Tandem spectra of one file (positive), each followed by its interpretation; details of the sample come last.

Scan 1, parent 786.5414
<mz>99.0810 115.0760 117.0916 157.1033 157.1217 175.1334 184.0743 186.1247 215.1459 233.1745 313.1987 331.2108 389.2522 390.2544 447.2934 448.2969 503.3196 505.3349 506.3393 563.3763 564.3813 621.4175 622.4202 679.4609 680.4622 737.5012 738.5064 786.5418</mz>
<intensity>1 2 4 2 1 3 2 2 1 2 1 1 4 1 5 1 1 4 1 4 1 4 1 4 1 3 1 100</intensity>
<ann>"C6H11O+" "C6H11O2+" "C6H13O2+" "C12H13+" "C9H17O2+" "C9H19O3+" "" "C11H17NNa+" "C15H19O+" "C12H25O4+" "" "" "" "" "" "" "C26H48O7P+" "" "" "" "" "" "" "" "" "" "" "C44H78NNaO7P+ (precursor)"</ann>
Annotation: A weak lead: PC O-36:6, C44H78NO7P, [M+Na]+. This ion alone may not settle the call. Observed at 9.7 min.

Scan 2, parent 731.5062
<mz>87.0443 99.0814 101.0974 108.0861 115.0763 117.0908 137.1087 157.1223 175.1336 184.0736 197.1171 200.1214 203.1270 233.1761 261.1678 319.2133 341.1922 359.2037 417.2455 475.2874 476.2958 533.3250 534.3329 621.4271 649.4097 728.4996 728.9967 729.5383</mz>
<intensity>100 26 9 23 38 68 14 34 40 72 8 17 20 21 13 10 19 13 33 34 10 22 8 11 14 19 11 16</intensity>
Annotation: Small ions: 137.1087 C8H13N2+, 87.0443 C4H7O2+. Observed at 9.5 min.

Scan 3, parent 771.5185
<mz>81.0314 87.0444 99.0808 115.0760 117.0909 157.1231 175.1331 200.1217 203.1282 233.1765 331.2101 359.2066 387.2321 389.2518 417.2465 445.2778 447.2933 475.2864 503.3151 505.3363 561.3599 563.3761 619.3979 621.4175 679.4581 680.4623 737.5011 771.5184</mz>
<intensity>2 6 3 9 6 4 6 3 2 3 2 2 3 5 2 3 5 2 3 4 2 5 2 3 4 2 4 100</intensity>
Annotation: Small ions: 87.0444 C4H7O2+. Observed at 9.8 min.

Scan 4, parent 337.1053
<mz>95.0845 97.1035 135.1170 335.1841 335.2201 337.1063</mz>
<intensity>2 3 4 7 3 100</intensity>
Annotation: Ion formula probably C18H18NaO5+. This scan alone may not settle the call. Observed at 9.6 min.

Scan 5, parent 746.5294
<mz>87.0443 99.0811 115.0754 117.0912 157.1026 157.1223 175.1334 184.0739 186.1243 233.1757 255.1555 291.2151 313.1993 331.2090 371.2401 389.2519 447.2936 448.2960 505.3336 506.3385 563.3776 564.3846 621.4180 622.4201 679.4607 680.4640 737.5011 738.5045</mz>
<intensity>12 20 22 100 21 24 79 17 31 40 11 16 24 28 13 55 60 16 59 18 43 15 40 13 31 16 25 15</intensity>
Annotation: Small ions: 87.0443 C4H7O2+. Tentative formulas, best first: C40H77NO9P+, score 0.12. Observed at 9.4 min.

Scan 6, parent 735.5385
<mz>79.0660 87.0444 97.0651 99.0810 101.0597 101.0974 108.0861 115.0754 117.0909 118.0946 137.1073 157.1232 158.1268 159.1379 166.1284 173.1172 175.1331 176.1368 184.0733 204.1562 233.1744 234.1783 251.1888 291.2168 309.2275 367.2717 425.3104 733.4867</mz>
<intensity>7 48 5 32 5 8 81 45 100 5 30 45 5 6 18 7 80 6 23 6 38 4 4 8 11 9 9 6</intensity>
<ann>"" "C4H7O2+" "C6H9O+" "C6H11O+" "C5H9O2+" "C6H13O+" "" "C6H11O2+" "C6H13O2+" "" "C8H13N2+" "C9H17O2+" "" "C9H19O2+" "" "C9H17O3+" "C9H19O3+" "" "C5H15NO4P+" "" "" "" "" "" "" "" "" ""</ann>
Annotation: Ion formula probably C42H76N2O6P+. This scan alone may not settle the call. Observed at 9.5 min.

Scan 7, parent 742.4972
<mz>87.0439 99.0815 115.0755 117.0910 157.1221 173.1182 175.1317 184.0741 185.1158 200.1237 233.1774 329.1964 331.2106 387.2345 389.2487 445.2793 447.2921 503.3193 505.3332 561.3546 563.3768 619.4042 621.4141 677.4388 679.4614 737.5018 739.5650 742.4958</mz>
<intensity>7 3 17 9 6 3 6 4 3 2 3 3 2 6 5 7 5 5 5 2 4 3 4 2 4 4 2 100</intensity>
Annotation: Small ions: 87.0439 C4H7O2+. Tentative formulas, best first: C40H73NO9P+, score 0.09. Observed at 9.5 min.

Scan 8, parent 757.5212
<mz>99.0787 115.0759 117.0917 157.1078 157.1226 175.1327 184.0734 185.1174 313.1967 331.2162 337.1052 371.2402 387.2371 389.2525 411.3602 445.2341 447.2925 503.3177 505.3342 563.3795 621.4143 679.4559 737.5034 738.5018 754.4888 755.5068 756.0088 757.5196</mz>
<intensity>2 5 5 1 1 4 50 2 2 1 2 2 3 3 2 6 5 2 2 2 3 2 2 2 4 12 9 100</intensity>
<ann>"C6H11O+" "C6H11O2+" "C6H13O2+" "" "" "C9H19O3+" "" "" "" "" "" "" "" "" "" "" "" "" "" "" "" "" "" "" "" "" "" "C42H75N2NaO6P+ (precursor)"</ann>
Annotation: Ion formula probably C42H75N2NaO6P+. This ion alone may not settle the call. Observed at 9.6 min.

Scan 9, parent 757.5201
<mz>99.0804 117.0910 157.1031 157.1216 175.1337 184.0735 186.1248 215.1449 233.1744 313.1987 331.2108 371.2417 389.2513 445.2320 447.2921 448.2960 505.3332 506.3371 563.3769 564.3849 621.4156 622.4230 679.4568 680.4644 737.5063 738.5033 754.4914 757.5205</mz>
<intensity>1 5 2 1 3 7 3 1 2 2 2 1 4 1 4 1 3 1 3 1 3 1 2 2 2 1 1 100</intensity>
<ann>"C6H11O+" "C6H13O2+" "C12H13+" "C9H17O2+" "C9H19O3+" "" "C11H17NNa+" "C15H19O+" "" "" "" "" "" "" "" "" "" "" "" "" "" "" "" "" "" "" "" "C42H75N2NaO6P+ (precursor)"</ann>
Annotation: Ion formula probably C42H75N2NaO6P+. This ion alone may not settle the call. Observed at 9.4 min.

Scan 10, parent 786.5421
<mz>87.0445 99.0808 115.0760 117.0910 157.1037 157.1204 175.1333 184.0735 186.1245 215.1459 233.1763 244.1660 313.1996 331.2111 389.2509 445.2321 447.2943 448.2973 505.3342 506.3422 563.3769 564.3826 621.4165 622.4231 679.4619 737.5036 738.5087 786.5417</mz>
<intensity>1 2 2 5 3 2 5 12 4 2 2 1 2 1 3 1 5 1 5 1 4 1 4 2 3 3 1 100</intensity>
<ann>"C4H7O2+" "C6H11O+" "C6H11O2+" "C6H13O2+" "" "" "C9H19O3+" "" "C11H17NNa+" "C15H19O+" "C12H25O4+" "C14H23NNaO+" "" "" "" "" "" "" "" "" "" "" "" "" "" "" "" "C44H78NNaO7P+ (precursor)"</ann>
Annotation: Ion formula probably C44H78NNaO7P+. This ion alone may not settle the call. Observed at 9.6 min.

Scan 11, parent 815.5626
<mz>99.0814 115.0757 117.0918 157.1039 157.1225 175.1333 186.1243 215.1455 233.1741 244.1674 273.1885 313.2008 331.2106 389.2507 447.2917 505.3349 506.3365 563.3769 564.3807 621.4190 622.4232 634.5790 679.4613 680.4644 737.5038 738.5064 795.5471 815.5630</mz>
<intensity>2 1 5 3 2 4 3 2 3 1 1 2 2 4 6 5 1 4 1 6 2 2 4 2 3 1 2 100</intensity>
<ann>"C6H11O+" "C6H11O2+" "C6H13O2+" "" "C9H17O2+" "C9H19O3+" "" "C15H19O+" "C12H25O4+" "" "C18H25O2+" "" "" "" "" "" "" "" "" "" "" "" "" "" "" "" "" "C46H81NaO8P+ (precursor)"</ann>
Annotation: Ion formula probably C46H81NaO8P+. This ion alone may not settle the call. Observed at 9.8 min.

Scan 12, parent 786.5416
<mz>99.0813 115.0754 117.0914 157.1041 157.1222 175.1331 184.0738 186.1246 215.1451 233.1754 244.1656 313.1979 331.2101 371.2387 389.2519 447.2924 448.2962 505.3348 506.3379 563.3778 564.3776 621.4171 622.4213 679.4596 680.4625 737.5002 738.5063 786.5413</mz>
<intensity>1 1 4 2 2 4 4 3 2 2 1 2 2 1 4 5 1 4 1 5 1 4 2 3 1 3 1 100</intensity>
<ann>"C6H11O+" "C6H11O2+" "C6H13O2+" "" "C9H17O2+" "C9H19O3+" "" "C11H17NNa+" "C15H19O+" "C12H25O4+" "C14H23NNaO+" "" "" "" "" "" "" "" "" "" "" "" "" "" "" "" "" "C44H78NNaO7P+ (precursor)"</ann>
Annotation: Probably PC O-36:6, C44H78NO7P, as [M+Na]+. This ion alone may not settle the call. Observed at 9.6 min.

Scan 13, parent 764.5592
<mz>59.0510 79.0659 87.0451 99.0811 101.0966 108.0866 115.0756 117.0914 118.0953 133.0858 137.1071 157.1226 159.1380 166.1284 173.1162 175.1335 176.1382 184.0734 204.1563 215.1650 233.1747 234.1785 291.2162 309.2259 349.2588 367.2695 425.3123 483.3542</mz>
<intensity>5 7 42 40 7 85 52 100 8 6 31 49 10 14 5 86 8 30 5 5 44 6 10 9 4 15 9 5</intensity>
<ann>"C3H7O+" "" "C4H7O2+" "C6H11O+" "C6H13O+" "" "C6H11O2+" "C6H13O2+" "" "" "" "C9H17O2+" "C9H19O2+" "" "C9H17O3+" "C9H19O3+" "" "C5H15NO4P+" "" "C12H23O3+" "C12H25O4+" "" "" "" "" "" "" ""</ann>
Annotation: Probably PC O-36:6, C44H78NO7P, as [M+H]+. This scan alone may not settle the call. Observed at 9.7 min.

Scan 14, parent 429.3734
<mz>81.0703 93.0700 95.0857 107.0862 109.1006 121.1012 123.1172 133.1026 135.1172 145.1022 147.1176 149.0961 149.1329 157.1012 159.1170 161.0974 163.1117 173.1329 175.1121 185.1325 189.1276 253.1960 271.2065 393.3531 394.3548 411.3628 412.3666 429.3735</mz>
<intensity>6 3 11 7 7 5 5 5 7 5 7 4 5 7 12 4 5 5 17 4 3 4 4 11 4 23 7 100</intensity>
<ann>"C6H9+" "C7H9+" "C7H11+" "C8H11+" "C8H13+" "C9H13+" "C9H15+" "C10H13+" "C10H15+" "C11H13+" "C11H15+" "C10H13O+" "C11H17+" "C12H13+" "C12H15+" "C11H13O+" "C11H15O+" "C13H17+" "C12H15O+" "C14H17+" "C13H17O+" "" "C19H27O+ (loss of C10H22O)" "C29H45+ (loss of 2 H2O)" "" "C29H47O+ (loss of H2O)" "" "C29H49O2+ (precursor)"</ann>
Annotation: [M+H]+ of C29H48O2; a weak lead is CCC(CCC(C)C1CCC2C3C(=O)C=C4CC(O)CCC4(C)C3CCC12C)C(C)C or something close to it. Likely class: Steroids and steroid derivatives. Observed at 9.4 min.
Possible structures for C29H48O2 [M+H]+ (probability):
  CCC(CCC(C)C1CCC2C3C(=O)C=C4CC(O)CCC4(C)C3CCC12C)C(C)C: 24%
  6alpha-hydroxystigmast-4-en-3-one, CCC(CCC(C)C1CCC2C3CC(O)C4=CC(=O)CCC4(C)C3CCC12C)C(C)C: 10%
  CCC(CCC(C)C1CCC2C3C(C=O)=C4CC(O)CCC4(C)C3CCC12C)C(C)C: 5%
  none of these: 61%

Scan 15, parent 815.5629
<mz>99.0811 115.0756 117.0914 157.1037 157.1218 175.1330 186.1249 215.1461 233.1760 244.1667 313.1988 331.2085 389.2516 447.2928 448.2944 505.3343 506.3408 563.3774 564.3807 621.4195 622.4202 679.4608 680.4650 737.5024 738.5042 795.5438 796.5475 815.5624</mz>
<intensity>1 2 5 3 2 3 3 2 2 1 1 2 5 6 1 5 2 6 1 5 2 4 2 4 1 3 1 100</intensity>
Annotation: Ion formula probably C46H81NaO8P+. This ion alone may not settle the call. Observed at 9.8 min.

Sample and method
Sample origin: Homo sapiens
Mass spectrometer: maXis
Preparation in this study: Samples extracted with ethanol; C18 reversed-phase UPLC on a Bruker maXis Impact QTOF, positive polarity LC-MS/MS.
Clinical group: healthy late preterm infant
Material: oral cavity swab
Method: C18 RP-UPLC maXis Impact positive mode
Tags: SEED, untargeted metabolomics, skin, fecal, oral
